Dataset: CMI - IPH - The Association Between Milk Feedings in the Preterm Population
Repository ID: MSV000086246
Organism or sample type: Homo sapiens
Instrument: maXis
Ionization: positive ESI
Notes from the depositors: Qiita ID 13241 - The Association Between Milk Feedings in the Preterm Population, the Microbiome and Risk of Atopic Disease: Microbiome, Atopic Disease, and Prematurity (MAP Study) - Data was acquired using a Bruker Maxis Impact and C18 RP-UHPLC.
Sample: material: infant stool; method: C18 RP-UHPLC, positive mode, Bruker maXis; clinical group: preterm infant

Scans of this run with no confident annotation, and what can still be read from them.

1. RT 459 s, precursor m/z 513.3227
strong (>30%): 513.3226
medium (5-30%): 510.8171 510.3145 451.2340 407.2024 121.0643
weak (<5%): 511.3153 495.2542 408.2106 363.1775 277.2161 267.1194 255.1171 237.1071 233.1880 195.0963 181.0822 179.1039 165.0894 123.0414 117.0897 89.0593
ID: Low-mass fragments fit 89.0593 C4H9O2+. Commonly read as 89.0593 (polyethylene glycol unit), though other structures fit.

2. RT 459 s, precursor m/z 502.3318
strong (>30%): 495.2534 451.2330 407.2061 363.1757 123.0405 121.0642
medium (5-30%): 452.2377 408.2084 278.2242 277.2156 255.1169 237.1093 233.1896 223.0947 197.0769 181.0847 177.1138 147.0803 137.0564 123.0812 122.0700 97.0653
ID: Low-mass fragments fit 123.0812 C8H11O+, 97.0653 C6H9O+.

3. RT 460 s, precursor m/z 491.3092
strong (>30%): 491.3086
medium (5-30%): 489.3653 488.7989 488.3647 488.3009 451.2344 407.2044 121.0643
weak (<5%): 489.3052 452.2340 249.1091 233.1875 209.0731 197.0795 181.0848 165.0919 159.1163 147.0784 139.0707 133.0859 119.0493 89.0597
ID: Low-mass fragments fit 159.1163 C12H15+, 89.0597 C4H9O2+.

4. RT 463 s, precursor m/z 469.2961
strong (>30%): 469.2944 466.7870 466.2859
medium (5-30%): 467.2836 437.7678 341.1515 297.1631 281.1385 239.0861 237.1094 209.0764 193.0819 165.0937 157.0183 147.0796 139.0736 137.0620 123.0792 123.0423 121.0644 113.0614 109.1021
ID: Low-mass fragments fit 109.1021 C8H13+.

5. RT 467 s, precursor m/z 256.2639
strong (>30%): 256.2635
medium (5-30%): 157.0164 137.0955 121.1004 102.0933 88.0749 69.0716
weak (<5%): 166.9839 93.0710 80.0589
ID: Ion C16H34NO+, likely [M+H]+ of C16H33NO; structure open.

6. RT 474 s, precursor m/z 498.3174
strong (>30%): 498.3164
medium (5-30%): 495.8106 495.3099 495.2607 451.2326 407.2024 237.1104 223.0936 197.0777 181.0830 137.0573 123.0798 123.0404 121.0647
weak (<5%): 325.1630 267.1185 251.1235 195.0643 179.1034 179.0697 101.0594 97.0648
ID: Unknown.

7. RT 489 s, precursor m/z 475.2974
strong (>30%): 363.1720 [C20H28O4P+] 307.1083 [C16H20O4P+] 251.0457 [C12H12O4P+]
medium (5-30%): 364.1775 308.1119 269.0619 252.0521 209.0791 197.0773 181.0894 165.0518 123.0813 [C8H11O+] 123.0407
weak (<5%): 421.2303 419.2410 269.1345 255.1199 249.1793 137.0563 132.1040 109.1036 107.0843
ID: Ion C28H44O4P+, likely [M+H]+ of C28H43O4P; structure open. Class: Organic phosphoric acids and derivatives. Estimated probability 0.88.
Possible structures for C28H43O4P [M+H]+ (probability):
bis(2,4-ditert-butylphenyl) hydrogen phosphate, CC(C)(C)c1ccc(OP(=O)(O)Oc2ccc(C(C)(C)C)cc2C(C)(C)C)c(C(C)(C)C)c1 0.30
bis(2,6-ditert-butylphenyl) hydrogen phosphate, CC(C)(C)c1cccc(C(C)(C)C)c1OP(=O)(O)Oc1c(C(C)(C)C)cccc1C(C)(C)C 0.07
CC(C)(C)CC(C)(C)c1ccc(OP(=O)(O)Oc2ccc(C(C)(C)CC(C)(C)C)cc2)cc1 0.04
bis(3,5-ditert-butylphenyl) hydrogen phosphate, CC(C)(C)c1cc(OP(=O)(O)Oc2cc(C(C)(C)C)cc(C(C)(C)C)c2)cc(C(C)(C)C)c1 0.03
other 0.56

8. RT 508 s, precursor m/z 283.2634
strong (>30%): 149.1317 [C11H17+] 135.1177 [C10H15+] 121.1010 [C9H13+] 109.1005 [C8H13+] 107.0856 [C8H11+] 102.0919 97.0647 [C6H9O+] 93.0687 88.0755
medium (5-30%): 223.0893 151.0774 147.0787 139.1131 137.0952 [C9H13O+] 116.1065 109.0649 [C7H9O+] 97.1013 [C7H13+] 95.0868 83.0860 [C6H11+] 81.0698 [C6H9+] 69.0709 [C5H9+]
ID: Ion C18H35O2+, likely [M+H]+ of C18H34O2; structure open. Estimated probability 0.82.

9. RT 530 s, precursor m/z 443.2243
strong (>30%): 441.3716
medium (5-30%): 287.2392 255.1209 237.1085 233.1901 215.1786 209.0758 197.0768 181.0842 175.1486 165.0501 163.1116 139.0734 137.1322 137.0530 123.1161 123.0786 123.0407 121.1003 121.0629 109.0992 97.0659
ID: Low-mass fragments fit 137.1322 C10H17+, 97.0659 C6H9O+.

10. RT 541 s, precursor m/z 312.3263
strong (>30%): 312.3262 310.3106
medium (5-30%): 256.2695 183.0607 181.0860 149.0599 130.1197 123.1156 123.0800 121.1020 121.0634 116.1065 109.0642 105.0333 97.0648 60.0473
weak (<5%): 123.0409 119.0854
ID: Ion formula probably C20H42NO+.

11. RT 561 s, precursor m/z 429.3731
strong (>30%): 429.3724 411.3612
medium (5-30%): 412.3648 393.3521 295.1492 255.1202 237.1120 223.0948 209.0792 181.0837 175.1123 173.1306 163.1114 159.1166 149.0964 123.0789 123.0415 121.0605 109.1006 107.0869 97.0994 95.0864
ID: Ion formula C29H49O2+; adduct and structure open.

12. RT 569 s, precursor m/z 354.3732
strong (>30%): 354.3733 [precursor] 284.2942 [C18H38NO+ loss of C5H10]
medium (5-30%): 285.2970
weak (<5%): 312.3262 223.0920 209.0760 181.0846 172.1707 158.1536 [C9H20NO+] 135.1162 123.0818 123.0423 121.0991 121.0609 109.1019 102.0920 [C5H12NO+] 95.0852 [C7H11+] 93.0703 88.0769 85.1000 83.0858 60.0458
ID: Ion C23H48NO+, likely [M+H]+ of C23H47NO; structure open. Class: Fatty Acyls. Estimated probability 0.96.
Possible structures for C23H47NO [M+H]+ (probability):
amylamine-C18:0, CCCCCCCCCCCCCCCCCC(=O)NCCCCC 0.30
N-(3-methylbutyl)octadecanamide, CCCCCCCCCCCCCCCCCC(=O)NCCC(C)C 0.14
CCCCCNC(=O)CCCCCCCCCCCCCCC(C)C (in silico) 0.05
CCCCCCCCCCCCCCCCCC(=O)NCC(C)CC (in silico) 0.04
other 0.47

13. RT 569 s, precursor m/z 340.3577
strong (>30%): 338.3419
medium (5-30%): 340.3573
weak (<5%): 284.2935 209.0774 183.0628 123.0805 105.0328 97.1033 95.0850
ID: Ion formula C22H46NO+; adduct and structure open.

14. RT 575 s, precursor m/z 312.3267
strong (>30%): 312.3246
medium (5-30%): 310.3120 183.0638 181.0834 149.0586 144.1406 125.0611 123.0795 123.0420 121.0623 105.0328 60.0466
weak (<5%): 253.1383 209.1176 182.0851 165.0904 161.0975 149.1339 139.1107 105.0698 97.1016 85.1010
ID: Ion formula probably C20H42NO+. A better scan would help confirm this.

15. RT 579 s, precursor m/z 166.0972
strong (>30%): 124.0867 [C6H10N3+ loss of C2H2O]
medium (5-30%): 107.0580 105.0698 103.0546 83.0606 [C4H7N2+ loss of C4H5NO]
weak (<5%): 150.0676 125.0890 120.0813 106.0715 79.0549 77.0383
ID: Ion formula probably C8H12N3O+. Estimated probability 0.63.

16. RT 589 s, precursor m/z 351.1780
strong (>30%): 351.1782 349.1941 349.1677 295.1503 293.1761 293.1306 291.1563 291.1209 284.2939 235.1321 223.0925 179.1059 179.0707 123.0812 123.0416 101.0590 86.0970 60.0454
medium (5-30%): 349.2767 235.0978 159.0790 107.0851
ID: Precursor loses C2H4O2 to 291.1563. Low-mass fragments fit 123.0812 C8H11O+, 107.0851 C8H11+, 86.0970 C5H12N+, 60.0454 C2H6NO+. Commonly read as 86.0970 (leucine or isoleucine immonium), though other structures fit.

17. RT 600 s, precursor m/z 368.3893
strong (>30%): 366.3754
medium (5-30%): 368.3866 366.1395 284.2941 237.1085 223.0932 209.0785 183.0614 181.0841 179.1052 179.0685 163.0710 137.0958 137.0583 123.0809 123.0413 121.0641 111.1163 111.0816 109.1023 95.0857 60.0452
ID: Low-mass fragments fit 123.0809 C8H11O+, 111.1163 C8H15+, 109.1023 C8H13+, 95.0857 C7H11+, 60.0452 C2H6NO+. Candidate ion formulas, none certain: C24H50NO+ (score 0.47, explains 47%).

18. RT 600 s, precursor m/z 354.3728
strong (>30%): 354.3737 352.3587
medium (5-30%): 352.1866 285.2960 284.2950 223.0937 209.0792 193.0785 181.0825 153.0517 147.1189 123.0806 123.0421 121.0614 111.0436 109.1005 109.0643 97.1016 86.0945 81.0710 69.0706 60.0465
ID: Ion formula C23H48NO+; adduct and structure open.

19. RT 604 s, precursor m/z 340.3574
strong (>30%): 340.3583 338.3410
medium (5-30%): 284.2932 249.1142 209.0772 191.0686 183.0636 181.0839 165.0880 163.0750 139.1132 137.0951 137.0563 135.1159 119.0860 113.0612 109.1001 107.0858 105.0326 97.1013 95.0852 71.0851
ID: Ion formula C22H46NO+; adduct and structure open. A better scan would help confirm this.

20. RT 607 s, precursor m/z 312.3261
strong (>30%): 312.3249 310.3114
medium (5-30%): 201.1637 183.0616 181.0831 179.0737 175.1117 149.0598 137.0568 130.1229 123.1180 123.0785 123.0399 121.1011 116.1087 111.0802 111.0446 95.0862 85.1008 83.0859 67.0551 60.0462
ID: Ion C20H42NO+, likely [M+H]+ of C20H41NO; structure open.

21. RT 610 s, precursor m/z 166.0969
strong (>30%): 124.0869 [C6H10N3+ loss of C2H2O] 105.0701
medium (5-30%): 125.0871 106.0725 103.0533 83.0612 [C4H7N2+ loss of C4H5NO] 79.0535 [C6H7+ loss of C2H5N3O]
weak (<5%): 152.0584 150.0654 148.0872 123.0865 107.0573 105.0440 104.0587 95.0509 84.0437 77.0396 [C6H5+ loss of C2H7N3O]
ID: Ion formula probably C8H12N3O+. Estimated probability 0.63.

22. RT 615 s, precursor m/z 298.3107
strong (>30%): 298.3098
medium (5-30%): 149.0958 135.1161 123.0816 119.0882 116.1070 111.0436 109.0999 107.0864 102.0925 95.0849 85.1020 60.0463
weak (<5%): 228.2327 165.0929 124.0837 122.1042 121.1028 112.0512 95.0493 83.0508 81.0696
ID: Ion C19H40NO+, likely [M+H]+ of C19H39NO; structure open.
